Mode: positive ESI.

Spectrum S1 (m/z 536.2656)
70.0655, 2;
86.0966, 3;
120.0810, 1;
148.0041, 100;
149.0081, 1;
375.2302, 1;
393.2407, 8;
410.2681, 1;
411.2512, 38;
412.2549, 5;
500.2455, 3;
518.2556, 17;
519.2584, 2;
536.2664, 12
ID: [M+Na]+ of C26H43NO7S; a weak lead is CC(CCC(=O)NCCS(=O)(=O)O)C1CCC2C3C(O)CC4CC(O)CCC4(C)C3CC(=O)C12C or something close to it. Class: Steroids and steroid derivatives. It comes off at 3.8 min.
Fragment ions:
- 411.2512 = C24H36NaO4+
- 518.2556 = C26H41NNaO6S+ (H2O lost)
- 536.2664 = precursor

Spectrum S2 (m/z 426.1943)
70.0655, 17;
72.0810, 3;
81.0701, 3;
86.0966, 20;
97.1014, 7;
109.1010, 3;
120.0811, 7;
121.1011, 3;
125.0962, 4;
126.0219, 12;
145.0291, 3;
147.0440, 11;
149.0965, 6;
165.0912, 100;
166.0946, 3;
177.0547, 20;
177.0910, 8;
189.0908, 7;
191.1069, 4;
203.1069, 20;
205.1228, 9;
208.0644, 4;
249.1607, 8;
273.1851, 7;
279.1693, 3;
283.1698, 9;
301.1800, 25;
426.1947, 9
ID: Likely formula C21H31NO6S ([M+H]+, ion C21H32NO6S+). It comes off at 3.8 min.
Fragment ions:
- 70.0655 = C4H8N+
- 86.0966 = C5H12N+
- 97.1014 = C7H13+
- 120.0811 = C8H10N+
- 126.0219 = C2H8NO3S+
- 147.0440 = C9H7O2+
- 149.0965 = C10H13O+
- 165.0912 = C10H13O2+
- 177.0547 = C10H9O3+
- 177.0910 = C11H13O2+
- 189.0908 = C12H13O2+
- 203.1069 = C13H15O2+
- 205.1228 = C13H17O2+
- 273.1851 = C18H25O2+
- 283.1698 = C19H23O2+
- 301.1800 = C19H25O3+
- 426.1947 = precursor

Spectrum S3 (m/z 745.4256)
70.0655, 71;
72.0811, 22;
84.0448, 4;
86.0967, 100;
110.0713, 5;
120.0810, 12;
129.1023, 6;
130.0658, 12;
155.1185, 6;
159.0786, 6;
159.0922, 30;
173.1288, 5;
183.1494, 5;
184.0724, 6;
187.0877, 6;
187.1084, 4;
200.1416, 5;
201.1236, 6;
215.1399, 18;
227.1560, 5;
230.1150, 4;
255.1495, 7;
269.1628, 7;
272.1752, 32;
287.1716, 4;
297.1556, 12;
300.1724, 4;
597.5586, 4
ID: Best ion formula, uncertain: C36H57N8O9+. It comes off at 3.8 min.
Fragment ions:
- 70.0655 = C4H8N+
- 72.0811 = C4H10N+
- 84.0448 = C4H6NO+
- 86.0967 = C5H12N+
- 110.0713 = C5H8N3+
- 120.0810 = C8H10N+
- 130.0658 = C9H8N+
- 155.1185 = C8H15N2O+
- 159.0922 = C10H11N2+
- 173.1288 = C8H17N2O2+
- 183.1494 = C10H19N2O+
- 184.0724 = C7H10N3O3+
- 187.0877 = C11H11N2O+
- 187.1084 = C8H15N2O3+
- 201.1236 = C9H17N2O3+
- 215.1399 = C10H19N2O3+
- 230.1150 = C10H12N7+
- 255.1495 = C16H19N2O+
- 272.1752 = C16H22N3O+

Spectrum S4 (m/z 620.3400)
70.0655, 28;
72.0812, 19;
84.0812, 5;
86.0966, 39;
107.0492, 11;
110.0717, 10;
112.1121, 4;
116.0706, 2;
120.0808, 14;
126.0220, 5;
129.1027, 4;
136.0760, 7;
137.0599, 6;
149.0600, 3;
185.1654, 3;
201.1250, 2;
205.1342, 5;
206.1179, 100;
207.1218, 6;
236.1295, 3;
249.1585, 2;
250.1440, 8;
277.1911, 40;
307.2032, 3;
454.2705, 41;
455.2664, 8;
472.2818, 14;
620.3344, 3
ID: Fragments with one fitting formula: 136.0760 C8H10NO+, 120.0808 C8H10N+, 110.0717 C5H8N3+, 107.0492 C7H7O+, 86.0966 C5H12N+, 84.0812 C5H10N+, 72.0812 C4H10N+, 70.0655 C4H8N+. It comes off at 3.9 min.

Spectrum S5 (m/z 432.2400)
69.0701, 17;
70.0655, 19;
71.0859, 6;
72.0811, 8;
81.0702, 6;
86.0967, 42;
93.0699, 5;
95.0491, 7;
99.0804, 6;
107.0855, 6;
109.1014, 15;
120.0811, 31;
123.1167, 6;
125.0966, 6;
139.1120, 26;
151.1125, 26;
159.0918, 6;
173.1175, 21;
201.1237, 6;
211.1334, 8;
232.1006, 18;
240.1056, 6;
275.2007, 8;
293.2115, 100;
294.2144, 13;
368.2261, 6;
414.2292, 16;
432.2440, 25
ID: Best ion formula, uncertain: C21H38NO6S+. Another ion of the same compound would help confirm this. It comes off at 3.9 min.
Fragment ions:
- 69.0701 = C5H9+
- 70.0655 = C4H8N+
- 71.0859 = C5H11+
- 72.0811 = C4H10N+
- 81.0702 = C6H9+
- 86.0967 = C5H12N+
- 93.0699 = C7H9+
- 95.0491 = C6H7O+
- 99.0804 = C6H11O+
- 107.0855 = C8H11+
- 109.1014 = C8H13+
- 120.0811 = C8H10N+
- 123.1167 = C9H15+
- 125.0966 = C8H13O+
- 139.1120 = C9H15O+
- 151.1125 = C10H15O+
- 173.1175 = C9H17O3+
- 211.1334 = C12H19O3+
- 232.1006 = C10H18NO3S+
- 240.1056 = C12H18NO2S+
- 275.2007 = C18H27O2+
- 293.2115 = C18H29O3+
- 368.2261 = C20H34NO3S+ (CH2O2 + H2O lost)
- 432.2440 = precursor

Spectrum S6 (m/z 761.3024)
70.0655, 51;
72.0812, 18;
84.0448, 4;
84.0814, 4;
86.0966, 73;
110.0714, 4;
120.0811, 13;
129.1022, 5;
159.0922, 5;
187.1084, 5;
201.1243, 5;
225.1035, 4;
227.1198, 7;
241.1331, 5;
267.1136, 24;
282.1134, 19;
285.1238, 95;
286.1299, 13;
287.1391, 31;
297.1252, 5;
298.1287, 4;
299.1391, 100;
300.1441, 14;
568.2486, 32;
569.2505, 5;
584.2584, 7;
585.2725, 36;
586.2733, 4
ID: [M+H]+ of C39H44N4O12; a weak lead is C=CC1=C(C)C(=CC2=NC(Cc3[nH]c(C=C4NC(=O)C(C)=C4C=C)c(C)c3CCC(=O)OC3OC(C(=O)O)C(O)C(O)C3O)C(CCC(=O)O)=C2C)NC1=O or something close to it. It comes off at 3.8 min.
Fragment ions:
- 70.0655 = C4H8N+
- 72.0812 = C4H10N+
- 84.0814 = C5H10N+
- 86.0966 = C5H12N+
- 110.0714 = C5H8N3+
- 120.0811 = C8H10N+
- 159.0922 = C10H11N2+
- 187.1084 = C8H15N2O3+
- 201.1243 = C9H17N2O3+
- 225.1035 = C14H13N2O+
- 241.1331 = C15H17N2O+
- 267.1136 = C16H15N2O2+
- 282.1134 = C17H16NO3+
- 285.1238 = C16H17N2O3+
- 287.1391 = C16H19N2O3+
- 299.1391 = C17H19N2O3+
- 585.2725 = C33H37N4O6+
Candidates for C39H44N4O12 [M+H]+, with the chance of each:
- C=CC1=C(C)C(=CC2=NC(Cc3[nH]c(C=C4NC(=O)C(C)=C4C=C)c(C)c3CCC(=O)OC3OC(C(=O)O)C(O)C(O)C3O)C(CCC(=O)O)=C2C)NC1=O: 24%
- Bilirubin glucuronide, C=CC1=C(C)C(=Cc2[nH]c(Cc3[nH]c(C=C4NC(=O)C(C)=C4C=C)c(C)c3CCC(=O)O)c(CCC(=O)OC3OC(C(=O)O)C(O)C(O)C3O)c2C)NC1=O: 21%
- C=CC1=C(C)C(=Cc2[nH]c(Cc3[nH]c(C=C4NC(=O)C(C)=C4C=C)c(C)c3CCC(=O)OC3C(O)C(O)OC(C(=O)O)C3O)c(CCC(=O)O)c2C)NC1=O: 4%
- C=CC1=C(C)C(=Cc2[nH]c(Cc3[nH]c(C=C4NC(=O)C(C)=C4C=C)c(C)c3CCC(=O)O)c(CCC(=O)OC3C(O)C(O)OC(C(=O)O)C3O)c2C)NC1=O: 4%
- not listed: 47%

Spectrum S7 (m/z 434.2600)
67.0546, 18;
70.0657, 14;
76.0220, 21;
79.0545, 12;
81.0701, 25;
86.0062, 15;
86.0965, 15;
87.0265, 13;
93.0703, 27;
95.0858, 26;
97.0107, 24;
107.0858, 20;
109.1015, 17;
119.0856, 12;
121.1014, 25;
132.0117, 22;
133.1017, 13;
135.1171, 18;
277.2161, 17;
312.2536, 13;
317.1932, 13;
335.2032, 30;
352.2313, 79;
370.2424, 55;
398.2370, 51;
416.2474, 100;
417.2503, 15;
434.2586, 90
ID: Fragments with one fitting formula: 135.1171 C10H15+, 133.1017 C10H13+, 121.1014 C9H13+, 119.0856 C9H11+, 109.1015 C8H13+, 107.0858 C8H11+, 95.0858 C7H11+, 93.0703 C7H9+, 86.0965 C5H12N+, 81.0701 C6H9+, 79.0545 C6H7+, 70.0657 C4H8N+, 67.0546 C5H7+. It comes off at 3.8 min.

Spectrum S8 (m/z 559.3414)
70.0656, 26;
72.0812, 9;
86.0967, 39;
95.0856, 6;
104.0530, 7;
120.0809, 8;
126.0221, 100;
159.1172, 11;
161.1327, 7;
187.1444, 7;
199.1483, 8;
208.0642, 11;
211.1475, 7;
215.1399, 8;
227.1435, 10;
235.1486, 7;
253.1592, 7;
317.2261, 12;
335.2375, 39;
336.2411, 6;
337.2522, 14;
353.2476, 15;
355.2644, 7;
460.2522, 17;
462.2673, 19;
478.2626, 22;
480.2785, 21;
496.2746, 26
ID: Formula candidates: C28H51N2O7S+ 0.13. Fragments with one fitting formula: 161.1327 C12H17+, 159.1172 C12H15+, 120.0809 C8H10N+, 95.0856 C7H11+, 86.0967 C5H12N+, 72.0812 C4H10N+, 70.0656 C4H8N+. It comes off at 3.8 min.

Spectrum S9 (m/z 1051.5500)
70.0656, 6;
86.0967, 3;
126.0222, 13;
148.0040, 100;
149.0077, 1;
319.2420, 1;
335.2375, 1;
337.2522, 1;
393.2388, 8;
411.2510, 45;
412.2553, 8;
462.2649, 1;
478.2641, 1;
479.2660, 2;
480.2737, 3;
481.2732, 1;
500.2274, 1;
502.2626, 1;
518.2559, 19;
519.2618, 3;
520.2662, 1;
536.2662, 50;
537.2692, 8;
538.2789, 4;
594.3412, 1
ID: Best ion formula, uncertain: C52H86N2NaO14S2+. What was isolated is the M+2 isotope of that ion. It comes off at 3.8 min.

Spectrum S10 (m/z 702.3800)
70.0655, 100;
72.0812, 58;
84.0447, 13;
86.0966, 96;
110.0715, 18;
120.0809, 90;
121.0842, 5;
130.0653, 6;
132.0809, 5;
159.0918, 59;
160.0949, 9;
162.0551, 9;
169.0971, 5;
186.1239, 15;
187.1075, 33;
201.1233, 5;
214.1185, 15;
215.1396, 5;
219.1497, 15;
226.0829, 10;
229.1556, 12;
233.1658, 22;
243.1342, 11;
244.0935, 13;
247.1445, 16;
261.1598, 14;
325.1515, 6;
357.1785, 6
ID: Fragments with one fitting formula: 159.0918 C10H11N2+, 130.0653 C9H8N+, 120.0809 C8H10N+, 110.0715 C5H8N3+, 86.0966 C5H12N+, 84.0447 C4H6NO+, 72.0812 C4H10N+, 70.0655 C4H8N+. It comes off at 3.7 min.

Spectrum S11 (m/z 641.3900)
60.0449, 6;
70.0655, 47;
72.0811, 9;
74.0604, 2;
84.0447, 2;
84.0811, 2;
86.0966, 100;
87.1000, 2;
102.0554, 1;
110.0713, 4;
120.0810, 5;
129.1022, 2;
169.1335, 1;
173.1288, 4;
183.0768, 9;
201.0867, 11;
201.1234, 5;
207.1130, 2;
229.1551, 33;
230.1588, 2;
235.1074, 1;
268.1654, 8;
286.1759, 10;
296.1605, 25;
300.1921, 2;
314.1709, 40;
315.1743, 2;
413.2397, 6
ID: Likely formula C30H52N6O9 ([M+H]+, ion C30H53N6O9+). It comes off at 3.8 min.
Fragment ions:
- 60.0449 = C2H6NO+
- 70.0655 = C4H8N+
- 72.0811 = C4H10N+
- 86.0966 = C5H12N+
- 110.0713 = C5H8N3+
- 120.0810 = C8H10N+
- 173.1288 = C8H17N2O2+
- 183.0768 = C8H11N2O3+
- 201.0867 = C8H13N2O4+
- 201.1234 = C9H17N2O3+
- 229.1551 = C11H21N2O3+
- 268.1654 = C13H22N3O3+
- 286.1759 = C13H24N3O4+
- 296.1605 = C14H22N3O4+
- 314.1709 = C14H24N3O5+
- 413.2397 = C19H33N4O6+

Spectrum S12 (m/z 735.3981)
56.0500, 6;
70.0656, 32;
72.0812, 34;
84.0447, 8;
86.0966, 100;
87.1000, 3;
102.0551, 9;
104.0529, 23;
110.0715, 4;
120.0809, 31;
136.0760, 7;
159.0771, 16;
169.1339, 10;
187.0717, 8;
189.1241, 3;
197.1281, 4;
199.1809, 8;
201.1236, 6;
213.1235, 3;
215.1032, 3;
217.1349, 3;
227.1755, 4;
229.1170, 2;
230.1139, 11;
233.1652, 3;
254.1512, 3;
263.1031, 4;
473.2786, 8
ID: Fragments with one fitting formula: 169.1339 C9H17N2O+, 159.0771 C6H11N2O3+, 136.0760 C8H10NO+, 120.0809 C8H10N+, 102.0551 C4H8NO2+, 86.0966 C5H12N+, 84.0447 C4H6NO+, 72.0812 C4H10N+, 70.0656 C4H8N+, 56.0500 C3H6N+. It comes off at 3.8 min.

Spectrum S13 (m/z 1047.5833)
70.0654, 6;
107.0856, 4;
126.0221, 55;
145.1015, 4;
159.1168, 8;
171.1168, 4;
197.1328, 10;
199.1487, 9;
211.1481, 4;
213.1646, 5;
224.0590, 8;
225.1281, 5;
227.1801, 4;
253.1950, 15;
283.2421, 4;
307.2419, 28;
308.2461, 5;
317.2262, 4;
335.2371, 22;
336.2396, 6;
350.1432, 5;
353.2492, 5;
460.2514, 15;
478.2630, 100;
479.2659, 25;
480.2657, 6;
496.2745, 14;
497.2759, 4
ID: Fragments with one fitting formula: 159.1168 C12H15+, 70.0654 C4H8N+. It comes off at 3.8 min.

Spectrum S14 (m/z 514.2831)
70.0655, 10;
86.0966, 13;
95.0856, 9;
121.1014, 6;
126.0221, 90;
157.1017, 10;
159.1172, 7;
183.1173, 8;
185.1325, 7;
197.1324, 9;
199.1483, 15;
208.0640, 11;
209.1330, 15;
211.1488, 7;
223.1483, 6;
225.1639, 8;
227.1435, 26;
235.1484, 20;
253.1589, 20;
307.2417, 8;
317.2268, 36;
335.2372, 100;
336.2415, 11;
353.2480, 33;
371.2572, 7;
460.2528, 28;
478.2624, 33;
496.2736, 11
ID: [M+H]+ of C26H43NO7S; best candidate, uncertain: 7-oxo-taurodeoxycholate, CC(CCC(=O)NCCS(=O)(=O)O)C1CCC2C3C(=O)CC4CC(O)CCC4(C)C3CC(O)C12C. Class: Steroids and steroid derivatives. It comes off at 3.8 min.
Fragment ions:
- 70.0655 = C4H8N+
- 86.0966 = C5H12N+
- 95.0856 = C7H11+
- 121.1014 = C9H13+
- 126.0221 = C2H8NO3S+
- 157.1017 = C12H13+
- 159.1172 = C12H15+
- 183.1173 = C14H15+
- 185.1325 = C14H17+
- 197.1324 = C15H17+
- 199.1483 = C15H19+
- 208.0640 = C7H14NO4S+
- 209.1330 = C16H17+
- 211.1488 = C16H19+
- 223.1483 = C17H19+
- 225.1639 = C17H21+
- 227.1435 = C16H19O+
- 235.1484 = C18H19+
- 253.1589 = C18H21O+
- 307.2417 = C23H31+
- 317.2268 = C24H29+
- 335.2372 = C24H31O+
- 353.2480 = C24H33O2+
- 371.2572 = C24H35O3+
- 460.2528 = C26H38NO4S+ (3 H2O lost)
- 478.2624 = C26H40NO5S+ (2 H2O lost)
- 496.2736 = C26H42NO6S+ (H2O lost)
Candidates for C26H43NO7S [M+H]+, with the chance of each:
- 7-oxo-taurodeoxycholate, CC(CCC(=O)NCCS(=O)(=O)O)C1CCC2C3C(=O)CC4CC(O)CCC4(C)C3CC(O)C12C: 55%
- not listed: 45%

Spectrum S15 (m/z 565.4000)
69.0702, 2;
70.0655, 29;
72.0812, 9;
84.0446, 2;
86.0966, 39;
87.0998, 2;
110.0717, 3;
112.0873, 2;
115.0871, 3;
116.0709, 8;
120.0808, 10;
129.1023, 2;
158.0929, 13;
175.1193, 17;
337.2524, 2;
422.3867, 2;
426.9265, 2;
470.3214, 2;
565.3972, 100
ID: Fragments with one fitting formula: 120.0808 C8H10N+, 116.0709 C5H10NO2+, 115.0871 C5H11N2O+, 112.0873 C5H10N3+, 110.0717 C5H8N3+, 86.0966 C5H12N+, 72.0812 C4H10N+, 70.0655 C4H8N+. It comes off at 3.7 min.

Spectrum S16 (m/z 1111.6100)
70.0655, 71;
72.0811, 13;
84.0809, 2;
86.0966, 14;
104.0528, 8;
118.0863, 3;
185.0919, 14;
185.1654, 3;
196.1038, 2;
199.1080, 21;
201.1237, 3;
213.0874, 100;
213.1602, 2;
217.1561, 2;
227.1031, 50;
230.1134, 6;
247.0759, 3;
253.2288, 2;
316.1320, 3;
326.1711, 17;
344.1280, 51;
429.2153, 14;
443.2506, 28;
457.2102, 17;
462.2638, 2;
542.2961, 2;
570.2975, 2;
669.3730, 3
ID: Fragments with one fitting formula: 86.0966 C5H12N+, 72.0811 C4H10N+, 70.0655 C4H8N+. It comes off at 3.9 min.

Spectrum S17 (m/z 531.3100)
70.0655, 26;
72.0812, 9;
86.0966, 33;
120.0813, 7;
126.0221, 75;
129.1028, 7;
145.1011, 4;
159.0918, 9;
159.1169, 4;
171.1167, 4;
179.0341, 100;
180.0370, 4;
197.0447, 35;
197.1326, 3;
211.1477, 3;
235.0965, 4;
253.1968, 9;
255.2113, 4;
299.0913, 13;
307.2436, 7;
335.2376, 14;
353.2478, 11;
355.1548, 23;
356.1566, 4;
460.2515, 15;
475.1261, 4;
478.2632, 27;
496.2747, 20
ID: Likely formula C26H43NO7S ([M+NH4]+, ion C26H47N2O7S+). Class: Steroids and steroid derivatives. It comes off at 3.8 min.
Fragment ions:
- 70.0655 = C4H8N+
- 72.0812 = C4H10N+
- 86.0966 = C5H12N+
- 120.0813 = C8H10N+
- 126.0221 = C2H8NO3S+
- 159.0918 = C10H11N2+
- 159.1169 = C12H15+
- 171.1167 = C13H15+
- 179.0341 = C9H7O4+
- 197.0447 = C9H9O5+
- 235.0965 = C13H15O4+
- 299.0913 = C9H19N2O7S+
- 307.2436 = C23H31+
- 355.1548 = C13H27N2O7S+
- 460.2515 = C26H38NO4S+ (H9NO3 lost)
- 478.2632 = C26H40NO5S+ (2 H2O + NH3 lost)
- 496.2747 = C26H42NO6S+ (H2O + NH3 lost)
Candidates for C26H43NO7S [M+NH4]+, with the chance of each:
- CC(CCC(=O)NCCS(=O)(=O)O)C1CCC2C3C(=O)C(O)C4CC(O)CCC4(C)C3CCC12C (in silico): 11%
- 7-oxo-taurodeoxycholate, CC(CCC(=O)NCCS(=O)(=O)O)C1CCC2C3C(=O)CC4CC(O)CCC4(C)C3CC(O)C12C: 4%
- not listed: 85%

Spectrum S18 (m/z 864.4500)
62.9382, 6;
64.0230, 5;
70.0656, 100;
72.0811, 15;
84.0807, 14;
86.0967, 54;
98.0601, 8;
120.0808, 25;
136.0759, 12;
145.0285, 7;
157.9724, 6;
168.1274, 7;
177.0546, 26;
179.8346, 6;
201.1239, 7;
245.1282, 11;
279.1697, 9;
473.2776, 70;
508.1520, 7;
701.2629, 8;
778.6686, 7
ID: [M+H]+ of C44H61N7O11; a weak lead is H-Tyr-Pro-Phe-Val-Glu-Pro-Ile-OH, CCC(C)C(NC(=O)C1CCCN1C(=O)C(CCC(=O)O)NC(=O)C(NC(=O)C(Cc1ccccc1)NC(=O)C1CCCN1C(=O)C(N)Cc1ccc(O)cc1)C(C)C)C(=O)O or something close to it. It comes off at 3.8 min.
Fragment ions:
- 70.0656 = C4H8N+
- 72.0811 = C4H10N+
- 84.0807 = C5H10N+
- 86.0967 = C5H12N+
- 98.0601 = C5H8NO+
- 120.0808 = C8H10N+
- 136.0759 = C8H10NO+
- 145.0285 = C9H5O2+
- 157.9724 = C4NO6+
- 177.0546 = C10H9O3+
- 201.1239 = C9H17N2O3+
- 245.1282 = C14H17N2O2+
- 473.2776 = C25H37N4O5+
Candidates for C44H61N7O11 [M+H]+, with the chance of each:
- H-Tyr-Pro-Phe-Val-Glu-Pro-Ile-OH, CCC(C)C(NC(=O)C1CCCN1C(=O)C(CCC(=O)O)NC(=O)C(NC(=O)C(Cc1ccccc1)NC(=O)C1CCCN1C(=O)C(N)Cc1ccc(O)cc1)C(C)C)C(=O)O: 70%
- not listed: 30%

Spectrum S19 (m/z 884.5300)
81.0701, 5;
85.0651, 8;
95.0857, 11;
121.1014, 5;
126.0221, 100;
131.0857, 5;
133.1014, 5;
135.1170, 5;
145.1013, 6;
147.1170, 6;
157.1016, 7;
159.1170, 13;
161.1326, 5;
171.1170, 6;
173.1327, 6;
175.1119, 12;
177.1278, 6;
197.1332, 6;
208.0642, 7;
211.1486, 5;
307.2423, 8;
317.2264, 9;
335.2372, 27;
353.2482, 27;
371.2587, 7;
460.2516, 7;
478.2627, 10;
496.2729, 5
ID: Best ion formula, uncertain: C42H82N3O12S2+. Another ion of the same compound would help confirm this. It comes off at 3.9 min.
Fragment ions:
- 81.0701 = C6H9+
- 85.0651 = C5H9O+
- 95.0857 = C7H11+
- 121.1014 = C9H13+
- 126.0221 = C2H8NO3S+
- 131.0857 = C10H11+
- 133.1014 = C10H13+
- 135.1170 = C10H15+
- 145.1013 = C11H13+
- 147.1170 = C11H15+
- 157.1016 = C12H13+
- 159.1170 = C12H15+
- 161.1326 = C12H17+
- 171.1170 = C13H15+
- 173.1327 = C13H17+
- 175.1119 = C12H15O+
- 177.1278 = C12H17O+
- 197.1332 = C15H17+
- 208.0642 = C7H14NO4S+
- 211.1486 = C16H19+
- 371.2587 = C24H35O3+

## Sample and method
Source: Mus musculus
MS platform: Q Exactive
This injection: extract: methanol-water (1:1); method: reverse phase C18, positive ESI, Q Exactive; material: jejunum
Dataset: ABX 3D Mouse Plates 1-16
Tags: 3DMouse
MassIVE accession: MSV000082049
